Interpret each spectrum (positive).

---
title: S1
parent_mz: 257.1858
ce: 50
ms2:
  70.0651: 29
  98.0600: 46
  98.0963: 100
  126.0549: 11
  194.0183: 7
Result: Ion formula probably C13H25N2O3+. The spectrum may be mixed. Retention 19.7 min.
Peak formulas, by exact mass: 70.0651 = C4H8N+; 98.0600 = C5H8NO+; 98.0963 = C6H12N+; 126.0549 = C6H8NO2+

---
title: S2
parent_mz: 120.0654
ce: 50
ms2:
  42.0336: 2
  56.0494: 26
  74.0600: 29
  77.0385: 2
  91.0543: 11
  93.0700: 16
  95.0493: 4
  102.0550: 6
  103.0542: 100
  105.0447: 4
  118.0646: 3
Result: Ion formula C4H10NO3+; adduct and structure open. Retention 19.6 min.

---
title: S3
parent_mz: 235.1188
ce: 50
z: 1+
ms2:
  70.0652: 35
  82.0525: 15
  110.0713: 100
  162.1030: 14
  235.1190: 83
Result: Likely Cyclo(his-pro), O=C1C(Cc2cnc[nH]2)N=C(O)C2CCCN12 (C11H14N4O2, [M+H]+). Likely class: Carboxylic acids and derivatives. Retention 19.7 min.
Chance of each structure for C11H14N4O2 [M+H]+: Cyclo(his-pro), O=C1C(Cc2cnc[nH]2)N=C(O)C2CCCN12 (0.86); other (0.14)
Peak formulas, by exact mass: 70.0652 = C4H8N+ pyrrolinium (proline/pyrrolidine immonium); 110.0713 = C5H8N3+ histidine immonium; 162.1030 = C9H12N3+ (C2H3NO2 lost); 235.1190 = C11H15N4O2+ (precursor)

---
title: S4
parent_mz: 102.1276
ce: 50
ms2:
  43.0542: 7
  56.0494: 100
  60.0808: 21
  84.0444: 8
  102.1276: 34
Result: Ion C6H16N+, likely [M+H]+ of C6H15N; structure open. The spectrum may be mixed. Retention 19.7 min.

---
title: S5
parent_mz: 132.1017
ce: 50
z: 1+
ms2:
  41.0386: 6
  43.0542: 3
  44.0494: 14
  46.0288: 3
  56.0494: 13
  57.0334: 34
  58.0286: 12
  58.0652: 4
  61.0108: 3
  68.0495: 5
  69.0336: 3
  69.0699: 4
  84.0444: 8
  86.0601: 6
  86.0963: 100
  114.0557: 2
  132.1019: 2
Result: [M+H]+ of C6H13NO2; probably Leucine, CC(C)CC(N)C(=O)O or a near isomer. Retention 19.7 min.
Chance of each structure for C6H13NO2 [M+H]+: Leucine, CC(C)CC(N)C(=O)O (0.83); other (0.17)
Peak formulas, by exact mass: 41.0386 = C3H5+ (C3H9NO2 lost); 44.0494 = C2H6N+ (C4H8O2 lost); 56.0494 = C3H6N+ (C3H8O2 lost); 57.0334 = C3H5O+ (C3H9NO lost); 58.0286 = C2H4NO+ (C4H10O lost); 58.0652 = C3H8N+ (C3H6O2 lost); 68.0495 = C4H6N+ (C2H8O2 lost); 69.0699 = C5H9+ (CH5NO2 lost); 84.0444 = C4H6NO+ (C2H8O lost); 86.0601 = C4H8NO+ (C2H6O lost); 86.0963 = C5H12N+ (CH2O2 lost); 132.1019 = C6H14NO2+ (precursor)

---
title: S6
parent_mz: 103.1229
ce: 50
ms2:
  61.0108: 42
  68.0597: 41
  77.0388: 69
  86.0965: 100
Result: Ion C5H15N2+, likely [M+H]+ of C5H14N2; structure open. Retention 19.7 min.

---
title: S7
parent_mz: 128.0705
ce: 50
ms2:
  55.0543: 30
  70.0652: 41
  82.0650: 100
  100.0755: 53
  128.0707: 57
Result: Ion C6H10NO2+, likely [M+H]+ of C6H9NO2; structure open. Retention 19.6 min.
Peak formulas, by exact mass: 55.0543 = C4H7+ (C2H3NO2 lost); 70.0652 = C4H8N+ (C2H2O2 lost); 82.0650 = C5H8N+ (CH2O2 lost); 100.0755 = C5H10NO+ (CO lost); 128.0707 = C6H10NO2+ (precursor)

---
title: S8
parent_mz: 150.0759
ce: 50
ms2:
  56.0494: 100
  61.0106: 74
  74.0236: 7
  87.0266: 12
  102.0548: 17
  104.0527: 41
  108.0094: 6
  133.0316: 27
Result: Ion C5H12NO4+, likely [M+H]+ of C5H11NO4; structure open. Some main peaks are unassigned, so the spectrum may be mixed. The spectrum may be mixed. Retention 19.6 min.

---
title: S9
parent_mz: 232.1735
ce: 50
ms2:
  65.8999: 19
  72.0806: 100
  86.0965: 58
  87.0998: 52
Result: [M+H]+ of C11H22N2O3; a weak lead is ValylIsoleucine, CCC(C)C(NC(=O)C(N)C(C)C)C(=O)O or something close to it. What was isolated is the M+1 isotope of that ion. Retention 19.6 min.

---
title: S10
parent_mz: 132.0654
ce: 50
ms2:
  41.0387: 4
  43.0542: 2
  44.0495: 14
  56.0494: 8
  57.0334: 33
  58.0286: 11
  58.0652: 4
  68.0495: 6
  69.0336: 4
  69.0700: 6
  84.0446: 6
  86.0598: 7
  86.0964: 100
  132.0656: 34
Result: Ion formula C5H10NO3+; adduct and structure open. Some main peaks are unassigned, so the spectrum may be mixed. The spectrum may be mixed. Retention 19.6 min.

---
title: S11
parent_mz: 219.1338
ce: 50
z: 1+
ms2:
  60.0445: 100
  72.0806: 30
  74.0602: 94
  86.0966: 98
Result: [M+H]+ of C9H18N2O4; a weak lead is Serylleucine, CC(C)CC(NC(=O)C(N)CO)C(=O)O or something close to it. Retention 19.7 min.
Chance of each structure for C9H18N2O4 [M+H]+: Serylleucine, CC(C)CC(NC(=O)C(N)CO)C(=O)O (0.46); Leu-Ser, CC(C)CC(N)C(=O)NC(CO)C(=O)O (0.03); other (0.51)
Peak formulas, by exact mass: 60.0445 = C2H6NO+; 72.0806 = C4H10N+; 74.0602 = C3H8NO+; 86.0966 = C5H12N+

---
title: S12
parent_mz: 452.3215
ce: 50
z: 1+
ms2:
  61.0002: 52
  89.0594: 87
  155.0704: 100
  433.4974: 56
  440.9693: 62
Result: [M+NH4]+ of C22H42O8; a weak lead is Bis[2-(2-butoxyethoxy)ethyl] hexandioate, CCCCOCCOCCOC(=O)CCCCC(=O)OCCOCCOCCCC or something close to it. Retention 19.7 min.
Chance of each structure for C22H42O8 [M+NH4]+: Bis[2-(2-butoxyethoxy)ethyl] hexandioate, CCCCOCCOCCOC(=O)CCCCC(=O)OCCOCCOCCCC (0.42); other (0.58)
Peak formulas, by exact mass: 89.0594 = C4H9O2+; 155.0704 = C8H11O3+

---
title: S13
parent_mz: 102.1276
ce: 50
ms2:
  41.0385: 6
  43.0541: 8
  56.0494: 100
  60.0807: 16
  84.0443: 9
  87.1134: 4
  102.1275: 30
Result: Ion C6H16N+, likely [M+H]+ of C6H15N; structure open. The spectrum may be mixed. Retention 19.6 min.

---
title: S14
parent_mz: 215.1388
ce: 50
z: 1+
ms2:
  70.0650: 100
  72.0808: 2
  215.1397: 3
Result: [M+H]+ of C10H18N2O3; probably H-Pro-Val-OH, CC(C)C(NC(=O)C1CCCN1)C(=O)O or a near isomer. Retention 19.7 min.
Chance of each structure for C10H18N2O3 [M+H]+: H-Pro-Val-OH, CC(C)C(NC(=O)C1CCCN1)C(=O)O (0.78); other (0.22)
Peak formulas, by exact mass: 70.0650 = C4H8N+; 215.1397 = C10H19N2O3+ (precursor)

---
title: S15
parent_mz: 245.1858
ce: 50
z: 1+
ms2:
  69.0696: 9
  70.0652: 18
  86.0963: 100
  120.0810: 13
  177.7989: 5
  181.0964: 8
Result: [M+H]+ of C12H24N2O3; a weak lead is H-Leu-Ile-OH, CCC(C)C(NC(=O)C(N)CC(C)C)C(=O)O or something close to it. Retention 19.7 min.
Peak formulas, by exact mass: 69.0696 = C5H9+; 70.0652 = C4H8N+; 86.0963 = C5H12N+; 120.0810 = C8H10N+

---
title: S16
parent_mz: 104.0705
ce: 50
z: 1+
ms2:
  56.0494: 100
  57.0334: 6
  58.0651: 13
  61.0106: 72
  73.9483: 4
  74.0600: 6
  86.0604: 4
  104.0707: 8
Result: Ion C4H10NO2+, likely [M+H]+ of C4H9NO2; structure open. Retention 19.6 min.
Chance of each structure for C4H9NO2 [M+H]+: (3-aminooxetan-3-yl)methanol, NC1(CO)COC1 (0.11); other (0.89)
Peak formulas, by exact mass: 56.0494 = C3H6N+ (CH4O2 lost); 57.0334 = C3H5O+ (CH5NO lost); 58.0651 = C3H8N+ (CH2O2 lost); 74.0600 = C3H8NO+ (CH2O lost); 104.0707 = C4H10NO2+ (precursor)

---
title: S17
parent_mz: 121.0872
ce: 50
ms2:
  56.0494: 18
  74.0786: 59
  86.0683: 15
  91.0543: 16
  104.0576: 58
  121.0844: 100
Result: By mass alone: 91.0543 C7H7+, 56.0494 C3H6N+. Commonly read as 91.0543 (benzyl or tropylium), though other structures fit. The spectrum may be mixed. Retention 19.7 min.

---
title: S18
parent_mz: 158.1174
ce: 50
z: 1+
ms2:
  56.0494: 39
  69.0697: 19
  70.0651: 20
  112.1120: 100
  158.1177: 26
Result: Ion C8H16NO2+, likely [M+H]+ of C8H15NO2; structure open. Retention 19.7 min.
Chance of each structure for C8H15NO2 [M+H]+: 2-(ethenylamino)-4-methylpentanoic acid, C=CNC(CC(C)C)C(=O)O (0.19); 2-methyl-4-(2-methylpropyl)-1,3-oxazolidin-5-one, CC(C)CC1NC(C)OC1=O (0.09); 2-(pentylideneamino)propanoic acid, CCCCC=NC(C)C(=O)O (0.06); C=CNC(C(=O)O)C(C)CC (in silico) (0.05); other (0.61)
Peak formulas, by exact mass: 56.0494 = C3H6N+; 69.0697 = C5H9+ (C3H7NO2 lost); 70.0651 = C4H8N+ (C4H8O2 lost); 112.1120 = C7H14N+ (CH2O2 lost); 158.1177 = C8H16NO2+ (precursor)

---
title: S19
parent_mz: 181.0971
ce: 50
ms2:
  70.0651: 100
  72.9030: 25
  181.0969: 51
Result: Ion formula C9H13N2O2+; adduct and structure open. This scan alone may not settle the call. Retention 19.7 min.
Peak formulas, by exact mass: 70.0651 = C4H8N+; 181.0969 = C9H13N2O2+ (precursor)

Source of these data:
Species: Escherichia coli
Instrument: Thermo Orbitrap Exploris 240
Material: culture supernatant
Strain: clinical isolate
Time: 4 h
Dose: 4x MIC
Data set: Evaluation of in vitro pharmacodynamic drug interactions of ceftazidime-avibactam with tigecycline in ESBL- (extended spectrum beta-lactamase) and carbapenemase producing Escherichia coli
